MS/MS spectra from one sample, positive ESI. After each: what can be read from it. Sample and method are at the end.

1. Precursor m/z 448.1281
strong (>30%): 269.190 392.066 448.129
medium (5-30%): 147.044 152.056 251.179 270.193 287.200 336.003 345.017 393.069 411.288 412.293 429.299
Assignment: Reads as metal adduct ion. Confidence 0.50. Retention time: 4.8 min.

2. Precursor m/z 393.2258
strong (>30%): 109.065 [C7H9O+] 137.060 [C8H9O2+] 393.226 [C20H34NaO6+ (precursor)]
medium (5-30%): 67.054 [C5H7+] 81.070 [C6H9+] 93.070 [C7H9+] 107.049 [C7H7O+] 133.101 [C10H13+] 135.117 [C10H15+] 149.023 [C8H5O3+] 150.026 187.112 [C13H15O+] 333.206 [C20H29O4+ (loss of H5NaO2)] 361.201
Assignment: Best ion formula, uncertain: C20H34NaO6+. Confidence 0.63. Retention time: 4.8 min.

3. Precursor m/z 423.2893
strong (>30%): 71.049 [C4H7O+] 83.085 [C6H11+] 111.080 [C7H11O+] 171.080 [C12H11O+] 173.096 [C12H13O+] 265.159 [C19H21O+ (loss of C9H18O2)] 267.174 [C19H23O+ (loss of C9H16O2)] 293.190 [C21H25O+ (loss of C7H14O2)] 423.286 [C28H39O3+ (precursor)]
medium (5-30%): 69.070 [C5H9+] 81.070 [C6H9+] 95.085 [C7H11+] 129.091 [C7H13O2+] 405.283
Assignment: Best ion formula, uncertain: C28H39O3+. This scan alone may not settle the call. Confidence 0.64. Retention time: 4.8 min.

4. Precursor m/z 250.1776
strong (>30%): 59.049 [C3H7O+ (loss of C10H18NNaO)] 250.177 [C13H25NNaO2+ (precursor)]
medium (5-30%): 57.070 [C4H9+ (loss of C9H16NNaO2)] 95.085 [C7H11+ (loss of C6H14NNaO2)] 205.086 233.081
weak (<5%): 81.070 [C6H9+ (loss of C7H16NNaO2)] 93.070 [C7H9+ (loss of C6H16NNaO2)] 107.085 [C8H11+ (loss of C5H14NNaO2)] 115.112 [C7H15O+ (loss of C6H10NNaO)] 119.085 [C9H11+ (loss of C4H14NNaO2)] 133.101 [C10H13+ (loss of C3H12NNaO2)] 141.054 191.070
Assignment: [M+Na]+ of C13H25NO2; a weak lead is 13-aminotridec-8-enoic acid, NCCCCC=CCCCCCCC(=O)O or something close to it. Another ion of the same compound would help confirm this. Confidence 0.63. Retention time: 4.9 min.

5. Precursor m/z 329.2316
strong (>30%): 81.070 [C6H9+] 93.070 [C7H9+] 95.085 [C7H11+] 100.076 109.101 [C8H13+] 121.101 165.054 [C9H9O3+ (loss of C9H24O2)] 219.065 277.216 293.212 [C18H29O3+ (loss of 2 H2O)]
medium (5-30%): 67.054 [C5H7+] 139.112 [C9H15O+ (loss of C9H18O4)] 157.122 [C9H17O2+ (loss of C9H16O3)] 275.200 [C18H27O2+ (loss of 3 H2O)]
Assignment: Best ion formula, uncertain: C18H33O5+. Confidence 0.59. Retention time: 4.9 min.

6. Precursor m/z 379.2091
strong (>30%): 379.208 [C19H32NaO6+ (precursor)]
medium (5-30%): 81.070 [C6H9+] 109.065 [C7H9O+] 119.085 [C9H11+] 137.060 [C8H9O2+] 215.107 249.123 361.198 [C19H30NaO5+ (loss of H2O)]
weak (<5%): 69.070 [C5H9+] 93.070 [C7H9+] 95.085 [C7H11+] 109.101 [C8H13+] 189.091 [C12H13O2+ (loss of C7H19NaO4)] 317.245
Assignment: Best ion formula, uncertain: C19H32NaO6+. Another ion of the same compound would help confirm this. Confidence 0.84. Retention time: 4.9 min.

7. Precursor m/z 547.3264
strong (>30%): 367.263 [C25H35O2+ (loss of C6H12O6)] 385.273 [C25H37O3+ (loss of C6H10O5)]
medium (5-30%): 81.070 [C6H9+] 85.028 [C4H5O2+] 95.085 [C7H11+] 107.085 [C8H11+] 109.101 [C8H13+] 121.101 135.117 [C10H15+] 147.117 [C11H15+] 149.132 [C11H17+] 231.138 [C15H19O2+] 349.252 [C25H33O+ (loss of C6H14O7)] 386.276
Assignment: Likely formula C31H46O8 ([M+H]+, ion C31H47O8+). Confidence 0.85. Retention time: 4.9 min.

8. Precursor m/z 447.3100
strong (>30%): 85.065 [C5H9O+] 113.060 [C6H9O2+] 251.179 269.190 [C19H25O+ (loss of C8H18O4)] 287.200 [C19H27O2+ (loss of C8H16O3)] 392.066 411.288 [C27H39O3+ (loss of 2 H2O)] 429.299 [C27H41O4+ (loss of H2O)] 447.309 [C27H43O5+ (precursor)]
medium (5-30%): 71.049 [C4H7O+] 95.085 [C7H11+] 107.085 [C8H11+] 157.101 [C12H13+] 336.003
Assignment: Composition C27H43O5+; not identified further. Likely class: Steroids and steroid derivatives. Confidence 1.00. Retention time: 4.9 min.

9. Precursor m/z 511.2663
strong (>30%): 511.266 [C28H40NaO7+ (precursor)]
medium (5-30%): 385.198 [C21H30NaO5+ (loss of C7H10O2)] 403.208 [C21H32NaO6+ (loss of C7H8O)]
weak (<5%): 81.070 [C6H9+] 95.085 [C7H11+] 131.047 [C7H8NaO+] 149.023 [C8H5O3+] 315.121 [C16H20NaO5+ (loss of C12H20O2)] 386.201 404.212 453.223 [C25H34NaO6+ (loss of C3H6O)] 493.254 [C28H38NaO6+ (loss of H2O)]
Assignment: Likely formula C28H40O7 ([M+Na]+, ion C28H40NaO7+). Confidence 0.79. Retention time: 4.9 min.

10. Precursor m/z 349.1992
strong (>30%): 349.199 [C20H29O5+ (precursor)]
medium (5-30%): 81.070 [C6H9+] 91.054 [C7H7+] 93.070 [C7H9+] 95.085 [C7H11+] 107.085 [C8H11+] 109.065 [C7H9O+] 109.101 [C8H13+] 119.085 [C9H11+] 121.101 133.101 [C10H13+] 137.060 [C8H9O2+] 299.054 331.188
Assignment: Best ion formula, uncertain: C20H29O5+. This scan alone may not settle the call. Confidence 0.71. Retention time: 4.9 min.

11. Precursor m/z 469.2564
strong (>30%): 81.070 [C6H9+] 99.080 [C6H11O+] 123.117 239.106 [C16H15O2+] 255.101 [C16H15O3+] 263.107 [C18H15O2+] 266.094 [C17H14O3+•] 267.101 [C17H15O3+] 281.118 [C18H17O3+ (loss of C10H20O3)] 309.112 [C19H17O4+ (loss of C9H20O2)] 451.247 [C28H35O5+ (loss of H2O)]
medium (5-30%): 95.085 [C7H11+] 265.122 [C18H17O2+] 279.138 [C19H19O2+ (loss of C9H18O4)]
Assignment: Best ion formula, uncertain: C28H37O6+. This scan alone may not settle the call. Confidence 0.84. Retention time: 4.9 min.

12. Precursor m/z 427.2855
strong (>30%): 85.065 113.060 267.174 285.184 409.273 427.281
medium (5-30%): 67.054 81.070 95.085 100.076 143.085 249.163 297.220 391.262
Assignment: Small ions: 143.085 C11H11+, 113.060 C6H9O2+, 100.076 C5H10NO+, 95.085 C7H11+, 85.065 C5H9O+, 81.070 C6H9+, 67.054 C5H7+. Formula: undetermined. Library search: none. Retention time: 5.0 min.

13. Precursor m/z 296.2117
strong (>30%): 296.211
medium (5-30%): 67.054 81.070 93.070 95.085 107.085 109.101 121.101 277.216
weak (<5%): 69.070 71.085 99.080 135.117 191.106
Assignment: Small ions: 135.117 C10H15+, 109.101 C8H13+, 107.085 C8H11+, 95.085 C7H11+, 93.070 C7H9+, 81.070 C6H9+, 71.085 C5H11+, 69.070 C5H9+, 67.054 C5H7+. Formula: undetermined. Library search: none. Retention time: 5.0 min.

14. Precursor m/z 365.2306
strong (>30%): 347.055 365.230 [C21H33O5+ (precursor)]
medium (5-30%): 81.070 [C6H9+] 93.070 [C7H9+] 95.085 [C7H11+] 107.085 [C8H11+] 109.101 [C8H13+] 119.085 [C9H11+] 121.101 193.083 217.122 [C14H17O2+ (loss of C7H16O3)] 319.060 329.210 [C21H29O3+ (loss of 2 H2O)] 347.222 [C21H31O4+ (loss of H2O)]
Assignment: Composition C21H33O5+; not identified further. This scan alone may not settle the call. Confidence 0.95. Retention time: 5.0 min.

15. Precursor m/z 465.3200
strong (>30%): 85.065 [C5H9O+] 269.190 305.210 [C19H29O3+ (loss of C8H16O3)] 447.311 [C27H43O5+ (loss of H2O)] 465.319 [C27H45O6+ (precursor)]
medium (5-30%): 113.060 [C6H9O2+] 251.179 [C19H23+] 268.178 270.193 287.200 [C19H27O2+ (loss of C8H18O4)] 411.289 [C27H39O3+ (loss of 3 H2O)] 428.287 429.299 [C27H41O4+ (loss of 2 H2O)] 446.298
Assignment: Likely formula C27H44O6 ([M+H]+, ion C27H45O6+). Confidence 0.80. Retention time: 5.0 min.

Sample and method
Sample origin: Alternaria
MS platform: Q Exactive
Preparation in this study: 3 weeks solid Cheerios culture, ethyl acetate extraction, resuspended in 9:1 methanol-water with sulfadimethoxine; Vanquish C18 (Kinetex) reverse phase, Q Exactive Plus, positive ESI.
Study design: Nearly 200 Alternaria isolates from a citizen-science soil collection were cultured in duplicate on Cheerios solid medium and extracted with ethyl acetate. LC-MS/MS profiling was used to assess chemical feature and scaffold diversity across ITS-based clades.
Extract: ethyl acetate
Method: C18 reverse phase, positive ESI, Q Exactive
Material: fungal culture extract
Time: 3 weeks
Project: Chemical and Genetic Fungal Diversity
Tags: LCMS, ALTERNARIA
MassIVE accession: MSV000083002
